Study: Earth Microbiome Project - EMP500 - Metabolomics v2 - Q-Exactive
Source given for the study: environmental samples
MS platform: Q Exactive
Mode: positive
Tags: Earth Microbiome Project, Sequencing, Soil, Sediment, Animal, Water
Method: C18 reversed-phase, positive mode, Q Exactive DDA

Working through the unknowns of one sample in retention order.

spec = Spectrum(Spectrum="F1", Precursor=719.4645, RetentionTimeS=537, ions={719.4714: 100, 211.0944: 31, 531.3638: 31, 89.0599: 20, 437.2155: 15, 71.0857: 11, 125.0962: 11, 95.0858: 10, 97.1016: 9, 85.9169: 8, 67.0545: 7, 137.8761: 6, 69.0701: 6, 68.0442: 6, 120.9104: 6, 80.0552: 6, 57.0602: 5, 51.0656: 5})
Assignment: Ranked ion formulas (unconfirmed): C39H69NaO8P+ 0.15. Small ions: 125.0962 C8H13O+, 97.1016 C7H13+, 95.0858 C7H11+, 89.0599 C4H9O2+, 71.0857 C5H11+, 69.0701 C5H9+, 67.0545 C5H7+.

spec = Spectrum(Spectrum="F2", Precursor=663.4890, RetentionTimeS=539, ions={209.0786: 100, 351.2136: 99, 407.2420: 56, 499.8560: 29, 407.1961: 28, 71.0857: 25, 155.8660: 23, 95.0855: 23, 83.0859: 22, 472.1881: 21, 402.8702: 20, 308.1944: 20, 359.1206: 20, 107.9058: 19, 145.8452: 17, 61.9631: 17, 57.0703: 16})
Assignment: Small ions: 95.0855 C7H11+, 83.0859 C6H11+, 71.0857 C5H11+, 57.0703 C4H9+.

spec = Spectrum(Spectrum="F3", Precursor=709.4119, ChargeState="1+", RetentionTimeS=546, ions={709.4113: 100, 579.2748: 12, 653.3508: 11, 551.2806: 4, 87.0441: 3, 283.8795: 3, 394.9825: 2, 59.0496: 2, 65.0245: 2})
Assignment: Ranked ion formulas (unconfirmed): C33H61N2O14+ 0.26. Losses from the precursor: C4H8 to 653.3508. Small ions: 87.0441 C4H7O2+, 59.0496 C3H7O+.

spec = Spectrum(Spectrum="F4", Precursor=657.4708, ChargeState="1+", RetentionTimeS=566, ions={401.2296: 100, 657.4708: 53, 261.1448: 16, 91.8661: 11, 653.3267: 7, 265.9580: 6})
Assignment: Best ion formula, uncertain: C38H66NaO7+. Estimated probability 0.64.
Peak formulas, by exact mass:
  657.4708 C38H66NaO7+ (precursor)
  401.2296 C22H34NaO5+

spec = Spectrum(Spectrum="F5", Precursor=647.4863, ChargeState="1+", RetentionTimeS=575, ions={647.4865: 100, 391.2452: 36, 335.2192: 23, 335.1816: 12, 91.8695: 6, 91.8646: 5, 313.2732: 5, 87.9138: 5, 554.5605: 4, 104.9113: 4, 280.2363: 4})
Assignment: Likely formula C37H68O7 ([M+Na]+, ion C37H68NaO7+). Estimated probability 0.76.
Peak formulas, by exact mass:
  647.4865 C37H68NaO7+ (precursor)
  391.2452 C21H36NaO5+
  335.2192 C18H32NaO4+
  335.1816 C17H28NaO5+
  313.2732 C19H37O3+

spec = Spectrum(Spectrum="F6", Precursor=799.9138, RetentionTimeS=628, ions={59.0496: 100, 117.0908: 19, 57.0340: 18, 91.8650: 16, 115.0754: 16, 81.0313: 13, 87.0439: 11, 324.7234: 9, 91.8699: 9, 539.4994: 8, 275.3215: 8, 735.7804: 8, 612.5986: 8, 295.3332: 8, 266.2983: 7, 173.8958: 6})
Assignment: Small ions: 117.0908 C6H13O2+, 115.0754 C6H11O2+, 87.0439 C4H7O2+, 59.0496 C3H7O+, 57.0340 C3H5O+.

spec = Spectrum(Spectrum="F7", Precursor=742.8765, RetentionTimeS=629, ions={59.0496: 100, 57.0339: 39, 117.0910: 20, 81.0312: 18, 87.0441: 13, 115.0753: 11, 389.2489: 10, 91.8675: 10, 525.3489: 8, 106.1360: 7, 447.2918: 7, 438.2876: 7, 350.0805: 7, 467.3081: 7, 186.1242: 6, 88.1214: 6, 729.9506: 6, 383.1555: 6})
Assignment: Small ions: 117.0910 C6H13O2+, 115.0753 C6H11O2+, 87.0441 C4H7O2+, 59.0496 C3H7O+, 57.0339 C3H5O+.
